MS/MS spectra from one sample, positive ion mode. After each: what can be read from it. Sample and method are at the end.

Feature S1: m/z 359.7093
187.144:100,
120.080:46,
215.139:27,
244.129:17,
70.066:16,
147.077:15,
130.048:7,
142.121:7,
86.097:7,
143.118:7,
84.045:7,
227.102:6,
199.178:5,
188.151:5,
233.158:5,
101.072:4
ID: Fragments with one fitting formula: 86.097 C5H12N+, 84.045 C4H6NO+, 70.066 C4H8N+. Possible markers: 70.066 (proline immonium). It comes off at 4.1 min.

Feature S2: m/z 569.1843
569.184:100 C24H34NaO14+ (precursor),
507.184:21 C23H32NaO11+,
508.185:5,
425.140:5,
509.165:4,
441.105:2 C19H21O12+,
551.175:2 C24H32NaO13+,
459.118:2 C19H23O13+,
327.077:2,
461.125:2,
426.148:2,
369.087:2,
437.141:1 C19H26NaO10+,
510.165:1,
467.152:1,
127.040:1 C6H7O3+,
375.144:1,
407.132:1 C18H24NaO9+,
145.049:1,
399.144:1,
501.125:1
ID: C24H34NaO14+; most likely C24H34O14 as [M+Na]+. No structure assigned. It comes off at 3.9 min.

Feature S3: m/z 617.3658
244.129:100 C10H18N3O4+,
540.005:66,
477.986:28,
233.164:25 C14H21N2O+,
558.016:24,
261.159:23 C15H21N2O2+,
120.080:22 C8H10N+,
147.075:20 C5H11N2O3+,
375.205:16 C19H27N4O4+,
415.969:16,
133.059:15,
460.295:13,
475.993:12,
262.119:11,
347.209:11,
331.101:10,
393.969:10,
455.988:9,
205.100:9 C16H13+,
413.979:9,
357.211:8,
86.096:8 C5H12N+,
245.128:7 C14H17N2O2+,
171.111:7,
143.118:7 C7H15N2O+,
318.178:7,
331.949:5,
234.165:5,
360.182:5 C20H26NO5+,
450.241:5,
290.188:4,
262.165:4,
246.141:4,
290.939:4,
291.938:4,
541.011:4
ID: C31H49N6O7+; most likely C31H48N6O7 as [M+H]+. No structure assigned. Class: Polypeptides. It comes off at 4.0 min.

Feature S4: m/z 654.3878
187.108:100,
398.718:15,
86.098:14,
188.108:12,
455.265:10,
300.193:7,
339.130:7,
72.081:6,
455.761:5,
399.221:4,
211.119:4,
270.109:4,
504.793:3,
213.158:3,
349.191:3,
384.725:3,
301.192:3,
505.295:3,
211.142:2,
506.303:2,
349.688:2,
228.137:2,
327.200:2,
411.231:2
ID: Fragments with one fitting formula: 86.098 C5H12N+, 72.081 C4H10N+. It comes off at 4.3 min.

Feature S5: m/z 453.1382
139.038:100 C7H7O3+,
123.045:23 C7H7O2+,
291.085:13 C15H15O6+,
165.054:10 C9H9O3+,
140.043:10,
147.043:9 C9H7O2+,
453.133:8,
207.063:6 C11H11O4+,
181.050:4 C9H9O4+,
145.049:4,
273.072:4,
161.058:4,
151.033:3
ID: [M+H]+ of C21H24O11; a weak lead is Catechin 7-O-glucopyranoside, OCC1OC(Oc2cc(O)c3c(c2)OC(c2ccc(O)c(O)c2)C(O)C3)C(O)C(O)C1O or something close to it. Class: Flavonoids. It comes off at 3.2 min.
Possible structures for C21H24O11 [M+H]+ (probability): Catechin 7-O-glucopyranoside, OCC1OC(Oc2cc(O)c3c(c2)OC(c2ccc(O)c(O)c2)C(O)C3)C(O)C(O)C1O, p=0.31; Catechin-5-O-glucoside, OCC1OC(Oc2cc(O)cc3c2CC(O)C(c2ccc(O)c(O)c2)O3)C(O)C(O)C1O, p=0.17; Catechin 4'-O-glucopyranoside, OCC1OC(Oc2ccc(C3Oc4cc(O)cc(O)c4CC3O)cc2O)C(O)C(O)C1O, p=0.07; Catechin 3'-glucoside, OCC1OC(Oc2cc(C3Oc4cc(O)cc(O)c4CC3O)ccc2O)C(O)C(O)C1O, p=0.05; other, p=0.40

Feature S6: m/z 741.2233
287.055:100 C15H11O6+,
433.113:26,
288.058:16,
434.116:5,
303.049:3,
129.053:2,
289.061:2,
85.028:1,
595.165:1
ID: [M+H]+ of C33H40O19; a weak lead is CC1OC(Oc2c(-c3ccc(O)cc3)oc3cc(OC4OC(CO)C(O)C(O)C4OC4OC(C)C(O)C(O)C4O)cc(O)c3c2=O)C(O)C(O)C1O or something close to it. It comes off at 3.6 min.
Possible structures for C33H40O19 [M+H]+ (probability): CC1OC(Oc2cc(O)c3c(=O)c(OC4OC(C)C(O)C(O)C4OC4OC(CO)C(O)C(O)C4O)c(-c4ccc(O)cc4)oc3c2)C(O)C(O)C1O, p=0.13; CC1OC(Oc2cc(O)c3c(=O)c(OC4OC(C)C(OC5OC(CO)C(O)C(O)C5O)C(O)C4O)c(-c4ccc(O)cc4)oc3c2)C(O)C(O)C1O, p=0.13; Kaempferol-3-Glucoside-2''-Rhamnoside-7-Rhamnoside, CC1OC(Oc2cc(O)c3c(=O)c(OC4OC(CO)C(O)C(O)C4OC4OC(C)C(O)C(O)C4O)c(-c4ccc(O)cc4)oc3c2)C(O)C(O)C1O, p=0.08; CC1OC(Oc2c(-c3ccc(O)cc3)oc3cc(OC4OC(CO)C(O)C(O)C4OC4OC(C)C(O)C(O)C4O)cc(O)c3c2=O)C(O)C(O)C1O, p=0.08; other, p=0.58

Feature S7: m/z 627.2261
627.225:100 C27H40NaO15+ (precursor),
583.237:52 C26H40NaO13+,
624.030:24,
584.242:18,
541.224:15 C24H38NaO12+,
403.085:13,
585.243:11,
421.089:8,
359.094:6,
565.232:5,
191.142:5,
209.151:5,
317.085:4,
173.131:4,
249.127:4,
542.233:4,
247.129:4 C13H20NaO3+,
377.102:4 C13H22NaO11+,
523.213:4,
277.123:3,
223.111:3,
625.032:2,
404.087:2,
586.251:2,
303.055:2 C8H15O12+,
161.092:2 C9H14NaO+,
542.020:2
ID: Ion formula probably C27H40NaO15+. It comes off at 3.7 min.

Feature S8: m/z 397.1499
91.055:100 C7H7+,
127.038:64 C6H7O3+,
103.038:48 C4H7O3+,
99.044:30 C5H7O2+,
85.028:15 C4H5O2+,
187.060:12 C8H11O5+,
81.033:10 C5H5O+,
109.027:10 C6H5O2+,
105.070:10 C8H9+,
145.050:10 C6H9O4+,
199.072:9,
128.043:8,
175.076:7 C11H11O2+,
92.057:5,
106.072:5
ID: The ion is C19H25O9+. It comes off at 3.8 min.
Possible structures (probability): CC(O)(CC(=O)O)CC(=O)OCC1OC(OCc2ccccc2)C(O)C(O)C1O as [M+H-H2O]+, p=0.30; CC(=O)OCC1OC(OCc2ccccc2)C(O)C(OC(C)=O)C1OC(C)=O as [M+H]+, p=0.12; other, p=0.58

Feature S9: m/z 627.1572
303.049:100 C15H11O7+,
465.104:83 C21H21O12+,
624.032:36,
466.110:19,
304.057:14,
263.137:12,
623.037:7,
305.054:6,
625.039:5,
467.106:5,
237.123:5,
542.013:3,
319.132:3
ID: C27H31O17+; most likely C27H30O17 as [M+H]+. No structure assigned. It comes off at 3.8 min.

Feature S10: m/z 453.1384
139.039:100 C7H7O3+,
123.043:28 C7H7O2+,
165.054:13 C9H9O3+,
291.083:12 C15H15O6+,
147.045:7 C9H7O2+,
140.040:7,
207.063:6 C11H11O4+,
124.047:5,
273.074:4 C15H13O5+,
181.046:4,
151.039:3,
163.039:3,
205.049:3,
127.034:3,
179.069:3,
249.073:3,
189.057:2,
85.030:2,
235.060:2,
182.083:2,
292.083:2,
145.042:2,
169.048:2
ID: [M+H]+ of C21H24O11; a weak lead is Catechin 7-O-glucopyranoside, OCC1OC(Oc2cc(O)c3c(c2)OC(c2ccc(O)c(O)c2)C(O)C3)C(O)C(O)C1O or something close to it. Class: Flavonoids. It comes off at 1.4 min.
Possible structures for C21H24O11 [M+H]+ (probability): Catechin 7-O-glucopyranoside, OCC1OC(Oc2cc(O)c3c(c2)OC(c2ccc(O)c(O)c2)C(O)C3)C(O)C(O)C1O, p=0.47; Catechin-5-O-glucoside, OCC1OC(Oc2cc(O)cc3c2CC(O)C(c2ccc(O)c(O)c2)O3)C(O)C(O)C1O, p=0.17; Catechin 4'-O-glucopyranoside, OCC1OC(Oc2ccc(C3Oc4cc(O)cc(O)c4CC3O)cc2O)C(O)C(O)C1O, p=0.07; Catechin 3'-glucoside, OCC1OC(Oc2cc(C3Oc4cc(O)cc(O)c4CC3O)ccc2O)C(O)C(O)C1O, p=0.05; other, p=0.24

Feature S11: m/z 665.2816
622.028:100,
615.246:40 C33H35N4O8+,
475.175:37,
474.165:24,
313.119:20,
303.133:18,
623.029:17,
476.186:13,
301.119:13,
319.131:13,
506.190:12,
616.244:10,
285.125:10,
617.255:7,
433.160:7,
204.071:6,
187.107:6 C8H15N2O3+,
540.001:6,
447.180:6,
174.057:6 C10H8NO2+,
434.168:6 C24H24N3O5+,
514.244:6,
416.154:5 C18H26NO10+,
647.266:5 C34H39N4O9+,
624.024:5,
507.195:5,
477.185:5,
493.187:4,
395.026:4
ID: Ion formula probably C34H41N4O10+. It comes off at 4.3 min.

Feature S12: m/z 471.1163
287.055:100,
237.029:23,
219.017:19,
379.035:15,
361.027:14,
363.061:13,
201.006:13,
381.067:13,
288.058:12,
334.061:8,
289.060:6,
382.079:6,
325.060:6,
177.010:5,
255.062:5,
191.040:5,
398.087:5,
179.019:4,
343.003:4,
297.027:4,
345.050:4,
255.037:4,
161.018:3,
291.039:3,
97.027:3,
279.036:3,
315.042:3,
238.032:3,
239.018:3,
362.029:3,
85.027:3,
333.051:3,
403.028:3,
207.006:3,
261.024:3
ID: Probably not a sample metabolite as such: iron adduct ion, FeC16H31O12+. It comes off at 3.4 min.

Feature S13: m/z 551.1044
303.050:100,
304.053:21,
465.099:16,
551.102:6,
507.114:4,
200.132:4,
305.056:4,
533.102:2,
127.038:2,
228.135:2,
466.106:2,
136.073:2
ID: Mass differences fit C3H2O3 to 465.099. Formula candidates: C21H29O13P2+ (100% of fragment height). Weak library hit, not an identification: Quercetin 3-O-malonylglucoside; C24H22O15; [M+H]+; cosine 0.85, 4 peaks. It comes off at 4.1 min.

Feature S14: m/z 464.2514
234.123:100 C12H16N3O2+,
120.081:56 C8H10N+,
303.049:25,
262.118:24 C13H16N3O3+,
235.126:19,
217.098:19 C12H13N2O2+,
175.086:18 C10H11N2O+,
130.062:14,
375.202:10 C19H27N4O4+,
189.102:8 C11H13N2O+,
200.067:8 C7H10N3O4+,
172.078:8,
316.162:7,
313.150:7 C13H21N4O5+,
86.098:6 C5H12N+,
216.114:6 C12H14N3O+,
203.136:5,
243.148:5 C15H19N2O+,
304.057:5,
233.164:5 C14H21N2O+,
464.254:5 C22H34N5O6+ (precursor),
121.083:4,
233.144:4,
218.095:4 C16H12N+
ID: C22H34N5O6+; most likely C22H33N5O6 as [M+H]+. No structure assigned. It comes off at 3.6 min.
Possible structures for C22H33N5O6 [M+H]+ (probability): CC(C)CC(NC(=O)C(Cc1ccccc1)NC(=O)C(N)CC(N)=O)C(=O)NC(C)C(=O)O (in silico), p=0.12; CCC(C)C(NC(=O)C(Cc1ccccc1)NC(=O)C(N)CC(N)=O)C(=O)NC(C)C(=O)O (in silico), p=0.06; other, p=0.82

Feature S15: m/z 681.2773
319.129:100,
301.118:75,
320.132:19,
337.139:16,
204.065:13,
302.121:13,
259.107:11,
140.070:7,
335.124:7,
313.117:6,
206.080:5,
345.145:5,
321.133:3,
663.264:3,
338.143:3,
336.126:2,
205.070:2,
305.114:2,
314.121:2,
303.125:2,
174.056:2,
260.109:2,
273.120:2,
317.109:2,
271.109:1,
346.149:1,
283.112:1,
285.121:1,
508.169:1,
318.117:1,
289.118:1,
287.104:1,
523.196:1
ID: Formula candidates: C34H41N4O11+ (100% of fragment height). It comes off at 3.8 min.

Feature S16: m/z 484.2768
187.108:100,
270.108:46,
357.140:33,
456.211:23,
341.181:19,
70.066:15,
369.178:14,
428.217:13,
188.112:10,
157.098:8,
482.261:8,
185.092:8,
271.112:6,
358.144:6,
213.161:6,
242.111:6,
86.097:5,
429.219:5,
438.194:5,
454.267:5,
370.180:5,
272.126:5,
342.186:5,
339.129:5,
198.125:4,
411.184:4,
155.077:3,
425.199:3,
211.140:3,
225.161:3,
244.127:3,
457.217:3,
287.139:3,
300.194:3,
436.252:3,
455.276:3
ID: Fragments with one fitting formula: 86.097 C5H12N+, 70.066 C4H8N+. Possible markers: 70.066 (proline immonium). It comes off at 4.3 min.

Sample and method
Source given for the study: food fermentation metagenome
Acquired on: maXis
Preparation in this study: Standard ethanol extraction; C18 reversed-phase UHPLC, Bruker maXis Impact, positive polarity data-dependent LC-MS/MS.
Run details: method: maXis Impact, C18 RP-UHPLC, positive mode LC-MS/MS; food description: raw lentil tempeh; extract: ethanol; material: Tempeh_fermented_soybean_product
Data set: GFOP - Food - Plate4 fermented
Repository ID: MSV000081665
